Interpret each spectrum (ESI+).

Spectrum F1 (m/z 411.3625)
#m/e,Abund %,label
411.3626,100.0,precursor
81.0701,27.6,C6H9+
227.1280,20.0,
121.0649,14.1,C8H9O+
57.0704,13.9,C4H9+
71.0859,11.4,C5H11+
165.0912,10.5,
85.1013,8.9,C6H13+
95.0856,8.1,C7H11+
89.0598,7.6,
157.1014,6.2,C12H13+
393.3525,5.7,C29H45+ (loss of H2O)
69.0703,5.4,C5H9+
107.0492,5.1,C7H7O+
-> Ion formula probably C29H47O+. It comes off at 303 s.
Structure candidates for C29H46O [M+H]+, most likely first: Stigmasta-3,5-dien-7-one, CCC(CCC(C)C1CCC2C3C(=O)C=C4C=CCCC4(C)C3CCC12C)C(C)C, p=34%; CCC(CCC(C)C1CCC2C3=CC=C4CC(O)C=CC4(C)C3CCC21C)C(C)C, p=4%; something else, p=62%

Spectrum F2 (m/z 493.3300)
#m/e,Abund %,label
89.0235,100.0,C3H5O3+
493.3299,96.1,precursor
322.3469,65.6,
145.0861,47.6,C7H13O3+
340.3581,31.2,
57.0704,21.1,C4H9+
71.0132,19.6,C3H3O2+
476.3509,16.7,
89.0598,14.4,
71.0860,10.6,C5H11+
317.1588,9.4,
81.0703,9.3,C6H9+
95.0857,9.0,C7H11+
107.0857,8.0,C8H11+
-> Ion formula probably C30H46NaO4+. A better scan would help confirm this. It comes off at 306 s.
Structure candidates for C30H46O4 [M+Na]+, most likely first: enoxolone, CC1(C(=O)O)CCC2(C)CCC3(C)C(=CC(=O)C4C5(C)CCC(O)C(C)(C)C5CCC43C)C2C1, p=15%; something else, p=85%

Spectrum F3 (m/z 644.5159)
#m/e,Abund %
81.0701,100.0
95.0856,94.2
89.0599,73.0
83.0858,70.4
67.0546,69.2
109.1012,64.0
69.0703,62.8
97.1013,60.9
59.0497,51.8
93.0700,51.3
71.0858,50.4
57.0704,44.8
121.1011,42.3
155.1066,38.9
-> Small ions: 121.1011 C9H13+, 109.1012 C8H13+, 97.1013 C7H13+, 95.0856 C7H11+, 93.0700 C7H9+, 89.0599 C4H9O2+, 83.0858 C6H11+, 81.0701 C6H9+, 71.0858 C5H11+, 69.0703 C5H9+, 67.0546 C5H7+, 59.0497 C3H7O+, 57.0704 C4H9+. Often a marker: 89.0599 (polyethylene glycol unit); isomers are possible. It comes off at 306 s.

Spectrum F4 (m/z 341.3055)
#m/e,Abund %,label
341.3058,100.0,precursor
300.2893,78.4,
57.0704,47.2,C4H9+
71.0859,38.3,C5H11+
83.0858,27.1,C6H11+
69.0703,25.9,C5H9+
95.0856,24.0,C7H11+
97.1013,22.6,C7H13+
85.1014,18.4,C6H13+
301.2923,18.4,
81.0701,17.0,C6H9+
109.1012,15.5,C8H13+
87.0443,13.2,C4H7O2+
67.0547,10.1,C5H7+
-> Ion formula probably C21H41O3+. May be an in-source fragment. It comes off at 303 s.

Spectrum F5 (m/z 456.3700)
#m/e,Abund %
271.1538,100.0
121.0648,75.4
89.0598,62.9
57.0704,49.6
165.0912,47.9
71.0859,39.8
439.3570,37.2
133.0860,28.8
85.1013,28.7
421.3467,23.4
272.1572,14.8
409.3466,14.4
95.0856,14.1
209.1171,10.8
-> Small ions: 95.0856 C7H11+, 89.0598 C4H9O2+, 85.1013 C6H13+, 71.0859 C5H11+, 57.0704 C4H9+. Often a marker: 89.0598 (polyethylene glycol unit); isomers are possible. It comes off at 302 s.

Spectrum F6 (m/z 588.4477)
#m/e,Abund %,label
89.0598,100.0,
133.0860,61.1,
121.0648,32.2,C8H9O+
57.0704,31.8,C4H9+
71.0859,25.6,C5H11+
165.0912,24.1,C10H13O2+
85.1013,18.9,C6H13+
333.2787,18.5,
177.1124,15.3,
403.2330,13.3,C20H35O8+
289.2520,13.1,C20H33O+
87.0442,11.0,C4H7O2+
209.1173,10.5,C12H17O3+
147.0805,8.8,C10H11O+
-> Tentatively CCCCCCCCCCCCc1ccc(OCCOCCOCCOCCOCCOCCOCCO)cc1 or a related isomer (C32H58O8, [M+NH4]+). It comes off at 302 s.
Structure candidates for C32H58O8 [M+NH4]+, most likely first: CCCCCCCCCCCCc1ccc(OCCOCCOCCOCCOCCOCCOCCO)cc1, p=9%; CCCCCCCCCCC(C)c1ccc(OCCOCCOCCOCCOCCOCCOCCO)cc1 (in silico), p=3%; something else, p=88%

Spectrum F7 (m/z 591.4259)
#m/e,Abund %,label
411.3625,100.0,C29H47O+
412.3658,32.1,
81.0701,16.0,C6H9+
429.3730,5.2,C29H49O2+
-> Tentatively CCC(CCC(C)C1CCC2C3C(=O)C=C4CC(OC5OC(CO)C(O)C(O)C5O)CCC4(C)C3CCC12C)C(C)C or a related isomer (C35H58O7, [M+H]+). Class: Steroids and steroid derivatives. It comes off at 303 s.
Structure candidates for C35H58O7 [M+H]+, most likely first: CCC(CCC(C)C1CCC2C3C(=O)C=C4CC(OC5OC(CO)C(O)C(O)C5O)CCC4(C)C3CCC12C)C(C)C, p=67%; something else, p=33%

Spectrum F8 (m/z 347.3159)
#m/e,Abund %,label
89.0599,100.0,
151.0966,44.4,C6H15O4+
57.0704,43.2,C4H9+
71.0859,41.2,C5H11+
85.1014,28.4,C6H13+
133.0860,18.3,
107.0704,5.9,C4H11O3+
87.0443,4.8,C4H7O2+
-> Likely 2-[2-(2-tetradecoxyethoxy)ethoxy]ethanol, CCCCCCCCCCCCCCOCCOCCOCCO or a close isomer (C20H42O4, [M+H]+). Class: Organooxygen compounds. It comes off at 302 s.
Structure candidates for C20H42O4 [M+H]+, most likely first: 2-[2-(2-tetradecoxyethoxy)ethoxy]ethanol, CCCCCCCCCCCCCCOCCOCCOCCO, p=71%; something else, p=29%

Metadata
Organism: Homo sapiens
Acquired on: Q Exactive
Method: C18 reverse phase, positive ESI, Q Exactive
Time: day 2
Material: feces
Extract: ethanol-water (9:1)
